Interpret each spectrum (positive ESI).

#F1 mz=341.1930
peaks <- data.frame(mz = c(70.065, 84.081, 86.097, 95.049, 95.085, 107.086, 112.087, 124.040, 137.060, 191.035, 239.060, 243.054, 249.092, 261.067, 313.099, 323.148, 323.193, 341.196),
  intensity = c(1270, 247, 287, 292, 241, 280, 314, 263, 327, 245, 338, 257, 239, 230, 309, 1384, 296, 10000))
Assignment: By mass alone: 124.040 C6H6NO2+, 112.087 C5H10N3+, 107.086 C8H11+, 95.085 C7H11+, 95.049 C6H7O+, 86.097 C5H12N+, 84.081 C5H10N+, 70.065 C4H8N+. Possible markers: 86.097 (leucine or isoleucine immonium), 84.081 (lysine or pipecolate immonium), 70.065 (proline immonium). Elutes at 2.4 min.

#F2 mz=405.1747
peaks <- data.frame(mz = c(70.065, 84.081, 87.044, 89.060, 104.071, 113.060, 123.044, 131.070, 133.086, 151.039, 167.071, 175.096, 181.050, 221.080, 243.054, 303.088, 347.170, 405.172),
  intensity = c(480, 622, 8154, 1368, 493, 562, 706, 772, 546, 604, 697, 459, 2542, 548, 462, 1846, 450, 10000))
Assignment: By mass alone: 167.071 C9H11O3+, 133.086 C6H13O3+, 131.070 C6H11O3+, 123.044 C7H7O2+, 113.060 C6H9O2+, 104.071 C4H10NO2+, 89.060 C4H9O2+, 87.044 C4H7O2+, 84.081 C5H10N+, 70.065 C4H8N+. Possible markers: 89.060 (polyethylene glycol unit). Elutes at 2.4 min.

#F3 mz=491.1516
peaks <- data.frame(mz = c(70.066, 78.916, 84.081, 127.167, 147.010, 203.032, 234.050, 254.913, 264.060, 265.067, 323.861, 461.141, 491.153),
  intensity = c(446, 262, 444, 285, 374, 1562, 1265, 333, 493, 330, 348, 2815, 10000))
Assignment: Neutral losses: CH2O to 461.141. By mass alone: 84.081 C5H10N+, 70.066 C4H8N+. Possible markers: 84.081 (lysine or pipecolate immonium), 70.066 (proline immonium). Elutes at 2.5 min.

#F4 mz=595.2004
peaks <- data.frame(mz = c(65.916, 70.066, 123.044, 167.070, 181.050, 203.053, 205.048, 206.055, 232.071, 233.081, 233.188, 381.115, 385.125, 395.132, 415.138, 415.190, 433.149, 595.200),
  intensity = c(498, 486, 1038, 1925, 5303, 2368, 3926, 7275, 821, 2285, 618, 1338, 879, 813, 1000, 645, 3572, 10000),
  ann = c(NA, NA, "C7H7O2+", "C9H11O3+", "C9H9O4+", "C6H12NaO6+", "C9H10NaO4+", "C9H11NaO4+•", "C11H13NaO4+•", "C13H13O4+", "C14H26NaO+", "C16H22NaO9+", "C19H22NaO7+", "C17H24NaO9+", "C20H24NaO8+", NA, NA, "precursor"))
Assignment: C26H36NaO14+; most likely C26H36O14 as [M+Na]+. No structure assigned. Class: Lignan glycosides. A better scan would help confirm this. Elutes at 2.4 min.
Ranked candidates for C26H36O14 [M+Na]+: COc1cc(CO)cc(OC)c1OC(CO)C(O)c1cc(OC)c(OC2OC(CO)C(O)C(O)C2O)c(OC)c1 (in silico) (18%); something else (82%)

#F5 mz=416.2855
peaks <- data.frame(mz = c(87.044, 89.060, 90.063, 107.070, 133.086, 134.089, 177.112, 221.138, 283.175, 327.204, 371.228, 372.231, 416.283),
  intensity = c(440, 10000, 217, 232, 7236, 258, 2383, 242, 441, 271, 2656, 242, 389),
  ann = c("C4H7O2+", "C4H9O2+", NA, NA, "C6H13O3+", NA, "C8H17O4+", NA, "C12H27O7+", NA, "C16H35O9+", NA, "precursor"))
Assignment: C18H42NO9+; most likely C18H38O9 as [M+NH4]+. No structure assigned. Class: Organooxygen compounds. Elutes at 2.5 min.
Ranked candidates for C18H38O9 [M+NH4]+: 3,6,9,12,15,18,21,24-octaoxahexacosan-1-ol, CCOCCOCCOCCOCCOCCOCCOCCOCCO (41%); something else (59%)

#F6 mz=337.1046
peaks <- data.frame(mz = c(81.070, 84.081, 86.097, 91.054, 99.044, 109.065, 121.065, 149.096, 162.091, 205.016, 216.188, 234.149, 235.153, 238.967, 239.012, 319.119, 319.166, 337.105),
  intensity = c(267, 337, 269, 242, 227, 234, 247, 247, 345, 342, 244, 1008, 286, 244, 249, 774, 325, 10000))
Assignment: By mass alone: 149.096 C10H13O+, 121.065 C8H9O+, 99.044 C5H7O2+, 91.054 C7H7+, 86.097 C5H12N+, 84.081 C5H10N+, 81.070 C6H9+. Possible markers: 91.054 (benzyl or tropylium), 86.097 (leucine or isoleucine immonium), 84.081 (lysine or pipecolate immonium). Elutes at 2.4 min.

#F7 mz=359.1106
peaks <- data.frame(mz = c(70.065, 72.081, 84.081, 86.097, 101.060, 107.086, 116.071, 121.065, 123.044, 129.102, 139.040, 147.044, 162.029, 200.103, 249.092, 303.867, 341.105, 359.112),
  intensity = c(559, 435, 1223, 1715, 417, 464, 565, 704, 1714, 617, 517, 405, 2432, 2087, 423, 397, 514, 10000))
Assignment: By mass alone: 139.040 C7H7O3+, 123.044 C7H7O2+, 121.065 C8H9O+, 116.071 C5H10NO2+, 107.086 C8H11+, 101.060 C5H9O2+, 86.097 C5H12N+, 84.081 C5H10N+, 72.081 C4H10N+, 70.065 C4H8N+. Possible markers: 86.097 (leucine or isoleucine immonium), 84.081 (lysine or pipecolate immonium), 70.065 (proline immonium). Elutes at 2.4 min.

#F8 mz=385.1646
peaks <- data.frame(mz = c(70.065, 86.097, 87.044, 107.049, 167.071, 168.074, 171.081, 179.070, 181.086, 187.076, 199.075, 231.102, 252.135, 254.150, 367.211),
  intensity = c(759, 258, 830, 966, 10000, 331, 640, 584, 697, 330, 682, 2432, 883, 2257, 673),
  ann = c(NA, NA, "C4H7O2+", "C7H7O+", "C9H11O3+", NA, "C12H11O+", "C10H11O3+", "C10H13O3+", NA, "C13H11O2+", "C14H15O3+", NA, NA, NA))
Assignment: C22H25O6+; most likely C22H24O6 as [M+H]+. No structure assigned. Elutes at 2.4 min.

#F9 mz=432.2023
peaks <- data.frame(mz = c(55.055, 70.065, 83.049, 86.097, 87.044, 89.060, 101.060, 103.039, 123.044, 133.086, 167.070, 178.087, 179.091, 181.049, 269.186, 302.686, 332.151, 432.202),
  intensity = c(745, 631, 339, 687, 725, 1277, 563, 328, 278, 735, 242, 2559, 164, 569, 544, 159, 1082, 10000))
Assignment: Formula candidates: C23H30NO7+ (score 0.75, explains 89%). Assuming C23H30NO7+: assigned ions: 332.151 C18H22NO5+, 181.049 C9H9O4+, 178.087 C10H12NO2+, 167.070 C9H11O3+, 133.086 C6H13O3+, 123.044 C7H7O2+, 103.039 C4H7O3+, 101.060 C5H9O2+, 89.060 C4H9O2+, 87.044 C4H7O2+, 86.097 C5H12N+, 83.049 C5H7O+, 70.065 C4H8N+, 55.055 C4H7+. Elutes at 2.5 min.

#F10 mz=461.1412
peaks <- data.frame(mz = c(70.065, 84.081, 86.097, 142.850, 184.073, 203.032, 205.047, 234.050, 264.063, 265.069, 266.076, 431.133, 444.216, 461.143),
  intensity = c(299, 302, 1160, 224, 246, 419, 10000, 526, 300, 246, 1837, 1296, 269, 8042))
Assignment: Neutral losses: CH2O to 431.133. By mass alone: 86.097 C5H12N+. Elutes at 2.5 min.

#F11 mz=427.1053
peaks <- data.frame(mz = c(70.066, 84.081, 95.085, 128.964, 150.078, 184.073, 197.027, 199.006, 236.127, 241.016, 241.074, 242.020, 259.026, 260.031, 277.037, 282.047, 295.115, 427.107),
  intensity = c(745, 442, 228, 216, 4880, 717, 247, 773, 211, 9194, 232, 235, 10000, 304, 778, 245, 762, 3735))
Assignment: By mass alone: 150.078 C6H8N5+, 70.066 C4H8N+. Elutes at 2.4 min.

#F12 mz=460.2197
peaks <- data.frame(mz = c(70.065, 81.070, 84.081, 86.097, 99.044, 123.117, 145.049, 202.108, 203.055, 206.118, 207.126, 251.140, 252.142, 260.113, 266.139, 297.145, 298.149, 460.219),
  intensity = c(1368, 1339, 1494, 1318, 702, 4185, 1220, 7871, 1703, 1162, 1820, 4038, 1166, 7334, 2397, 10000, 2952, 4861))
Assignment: By mass alone: 123.117 C9H15+, 99.044 C5H7O2+, 86.097 C5H12N+, 84.081 C5H10N+, 81.070 C6H9+, 70.065 C4H8N+. Elutes at 2.4 min.

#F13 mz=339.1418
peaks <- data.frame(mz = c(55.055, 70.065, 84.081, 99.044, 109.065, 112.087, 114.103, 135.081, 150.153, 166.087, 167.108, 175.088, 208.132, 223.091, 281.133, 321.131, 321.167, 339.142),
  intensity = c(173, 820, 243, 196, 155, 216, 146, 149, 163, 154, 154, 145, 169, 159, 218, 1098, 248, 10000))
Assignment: Neutral losses: H2O to 321.131. By mass alone: 166.087 C9H12NO2+, 135.081 C9H11O+, 112.087 C5H10N3+, 84.081 C5H10N+, 70.065 C4H8N+, 55.055 C4H7+. Possible markers: 84.081 (lysine or pipecolate immonium), 70.065 (proline immonium). Elutes at 2.4 min.

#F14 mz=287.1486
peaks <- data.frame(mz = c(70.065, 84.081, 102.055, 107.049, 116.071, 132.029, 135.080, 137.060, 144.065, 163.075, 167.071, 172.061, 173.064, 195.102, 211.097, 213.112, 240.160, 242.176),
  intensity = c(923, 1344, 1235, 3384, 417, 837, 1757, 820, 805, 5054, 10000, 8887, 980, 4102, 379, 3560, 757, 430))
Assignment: By mass alone: 107.049 C7H7O+, 102.055 C4H8NO2+, 84.081 C5H10N+, 70.065 C4H8N+. Elutes at 2.5 min.

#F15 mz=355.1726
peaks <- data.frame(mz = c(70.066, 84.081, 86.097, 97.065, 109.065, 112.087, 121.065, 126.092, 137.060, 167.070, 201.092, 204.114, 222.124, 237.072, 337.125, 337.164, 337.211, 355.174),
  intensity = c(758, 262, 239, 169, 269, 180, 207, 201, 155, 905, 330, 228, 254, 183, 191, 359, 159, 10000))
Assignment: By mass alone: 126.092 C7H12NO+, 109.065 C7H9O+, 86.097 C5H12N+, 84.081 C5H10N+, 70.066 C4H8N+. Possible markers: 86.097 (leucine or isoleucine immonium), 84.081 (lysine or pipecolate immonium), 70.066 (proline immonium). Elutes at 2.3 min.

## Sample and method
Organism or sample type: Homo sapiens
Mass spectrometer: Q Exactive
This injection: swab type: S3; material: feces; extract: 50% ethanol; method: C18 RP-UHPLC Q Exactive positive
Title: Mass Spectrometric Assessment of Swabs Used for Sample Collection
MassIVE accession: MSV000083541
